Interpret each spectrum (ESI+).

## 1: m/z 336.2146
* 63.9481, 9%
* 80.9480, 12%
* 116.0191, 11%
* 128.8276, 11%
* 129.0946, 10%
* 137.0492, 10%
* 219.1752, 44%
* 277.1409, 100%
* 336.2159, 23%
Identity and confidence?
Likely the lipid CAR 10:1 (C17H31NO4, [M+Na]+). This ion alone may not settle the call. (p = 0.76). RT 263 s.
Peak assignments: 336.2159: precursor; 277.1409: C14H22NaO4+ loss of C3H9N; 219.1752: C15H23O+

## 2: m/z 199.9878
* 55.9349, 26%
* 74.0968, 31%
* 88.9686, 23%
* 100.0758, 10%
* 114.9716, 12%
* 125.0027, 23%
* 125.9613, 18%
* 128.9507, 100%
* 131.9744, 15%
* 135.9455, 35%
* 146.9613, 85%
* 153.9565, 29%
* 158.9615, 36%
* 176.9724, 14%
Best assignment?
Likely inorganic or metal-containing ion. (p = 0.80). RT 264 s.

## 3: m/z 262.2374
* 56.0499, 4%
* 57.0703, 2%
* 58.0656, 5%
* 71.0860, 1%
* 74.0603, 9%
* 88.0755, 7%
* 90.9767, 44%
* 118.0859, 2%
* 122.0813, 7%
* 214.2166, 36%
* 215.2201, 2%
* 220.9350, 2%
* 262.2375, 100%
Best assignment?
The ion is C14H32NO3+. Class: Organonitrogen compounds. (p = 0.94). RT 264 s.
Possible structures for C14H32NO3 [M]+ (probability): CCCCCCCCCC[N+](O)(CCO)CCO (in silico) 15%; not listed 85%
Peak assignments: 262.2375: precursor; 214.2166: C13H28NO+ loss of CH4O2; 122.0813: C4H12NO3+; 118.0859: C5H12NO2+; 88.0755: C4H10NO+; 74.0603: C3H8NO+; 58.0656: C3H8N+; 57.0703: C4H9+; 56.0499: C3H6N+

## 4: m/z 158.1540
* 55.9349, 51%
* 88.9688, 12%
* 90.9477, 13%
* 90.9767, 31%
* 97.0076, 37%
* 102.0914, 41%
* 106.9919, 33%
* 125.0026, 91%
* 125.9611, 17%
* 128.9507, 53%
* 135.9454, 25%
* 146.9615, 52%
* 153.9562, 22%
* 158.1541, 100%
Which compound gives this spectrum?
C9H20NO+; most likely C9H19NO as [M+H]+. No structure assigned. Much of the strong signal is not assigned to this ion. RT 265 s.

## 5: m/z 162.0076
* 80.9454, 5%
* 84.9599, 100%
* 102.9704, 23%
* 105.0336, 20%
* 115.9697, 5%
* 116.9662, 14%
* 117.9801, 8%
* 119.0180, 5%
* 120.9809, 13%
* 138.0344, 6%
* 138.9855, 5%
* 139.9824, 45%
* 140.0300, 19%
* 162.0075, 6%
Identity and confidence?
Likely inorganic or metal-containing ion. (p = 0.80). RT 265 s.

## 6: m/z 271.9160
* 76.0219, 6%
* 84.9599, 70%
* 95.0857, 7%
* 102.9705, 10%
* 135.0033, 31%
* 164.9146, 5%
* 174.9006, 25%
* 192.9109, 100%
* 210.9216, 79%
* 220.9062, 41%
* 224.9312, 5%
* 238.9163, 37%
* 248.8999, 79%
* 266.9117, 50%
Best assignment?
Likely inorganic or metal-containing ion. (p = 0.80). RT 266 s.

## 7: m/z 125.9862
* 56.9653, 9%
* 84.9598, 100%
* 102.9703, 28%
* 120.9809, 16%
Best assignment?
Likely calcium adduct ion: CaC3H4NO2+. (p = 0.65). RT 267 s.

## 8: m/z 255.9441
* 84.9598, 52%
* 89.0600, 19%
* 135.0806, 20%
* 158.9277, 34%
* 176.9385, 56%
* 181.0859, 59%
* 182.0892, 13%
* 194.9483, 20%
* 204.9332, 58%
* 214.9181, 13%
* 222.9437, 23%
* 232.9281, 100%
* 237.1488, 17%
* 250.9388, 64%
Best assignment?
Likely inorganic or metal-containing ion. (p = 0.80). RT 267 s.

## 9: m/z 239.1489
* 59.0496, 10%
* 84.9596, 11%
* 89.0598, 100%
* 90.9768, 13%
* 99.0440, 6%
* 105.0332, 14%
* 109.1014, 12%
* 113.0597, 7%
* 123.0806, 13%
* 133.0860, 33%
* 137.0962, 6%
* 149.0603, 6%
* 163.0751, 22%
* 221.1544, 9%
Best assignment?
Tentatively pentaethylene glycol, OCCOCCOCCOCCOCCO (C10H22O6, [M+H]+). Class: Organooxygen compounds. (p = 0.59). RT 267 s.
Possible structures for C10H22O6 [M+H]+ (probability): pentaethylene glycol, OCCOCCOCCOCCOCCO 59%; not listed 41%
Peak assignments: 137.0962: C9H13O+; 133.0860: C6H13O3+; 123.0806: C8H11O+; 113.0597: C6H9O2+; 109.1014: C8H13+; 105.0332: C7H5O+; 99.0440: C5H7O2+; 89.0598: C4H9O2+; 59.0496: C3H7O+

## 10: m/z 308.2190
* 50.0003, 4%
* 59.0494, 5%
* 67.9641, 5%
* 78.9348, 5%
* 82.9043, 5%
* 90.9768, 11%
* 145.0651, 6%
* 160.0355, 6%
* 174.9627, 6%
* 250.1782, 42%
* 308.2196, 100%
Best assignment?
Ion formula probably C16H31NNaO3+. (p = 0.64). RT 269 s.
Possible structures for C16H31NO3 [M+Na]+ (probability): Gly-C14:0, CCCCCCCCCCCCCC(=O)NCC(=O)O 29%; not listed 71%
Peak assignments: 308.2196: precursor; 250.1782: C13H25NNaO2+ loss of C3H6O; 59.0494: C3H7O+; 50.0003: CHNNa+

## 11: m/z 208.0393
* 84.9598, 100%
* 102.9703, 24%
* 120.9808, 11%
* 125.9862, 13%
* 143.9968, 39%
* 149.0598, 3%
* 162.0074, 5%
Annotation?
Likely calcium adduct ion: CaC7H10N3O2+. (p = 0.80). RT 269 s.

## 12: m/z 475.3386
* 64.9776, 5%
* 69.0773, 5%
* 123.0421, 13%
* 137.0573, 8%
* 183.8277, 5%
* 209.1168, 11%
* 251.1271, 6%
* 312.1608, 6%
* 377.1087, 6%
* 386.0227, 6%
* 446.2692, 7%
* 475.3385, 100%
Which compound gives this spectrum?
The ion is C27H48NaO5+. This ion alone may not settle the call. RT 269 s.

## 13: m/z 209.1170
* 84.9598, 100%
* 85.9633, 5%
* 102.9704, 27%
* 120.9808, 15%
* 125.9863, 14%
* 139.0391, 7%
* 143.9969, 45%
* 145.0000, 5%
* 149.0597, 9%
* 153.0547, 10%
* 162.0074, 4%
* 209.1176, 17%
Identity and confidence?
Ion formula probably C12H17O3+. This ion alone may not settle the call. Much of the strong signal is not assigned to this ion. RT 270 s.

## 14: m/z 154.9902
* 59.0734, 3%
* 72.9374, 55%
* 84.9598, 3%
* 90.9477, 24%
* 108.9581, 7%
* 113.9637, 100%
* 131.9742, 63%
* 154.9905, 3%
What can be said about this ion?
Likely inorganic or metal-containing ion. (p = 0.80). RT 273 s.

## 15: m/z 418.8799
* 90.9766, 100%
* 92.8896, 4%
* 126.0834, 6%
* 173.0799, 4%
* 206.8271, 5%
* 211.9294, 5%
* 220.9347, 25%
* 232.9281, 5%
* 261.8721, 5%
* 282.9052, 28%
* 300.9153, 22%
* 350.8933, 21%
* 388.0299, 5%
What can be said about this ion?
Likely inorganic or metal-containing ion. (p = 0.80). RT 273 s.
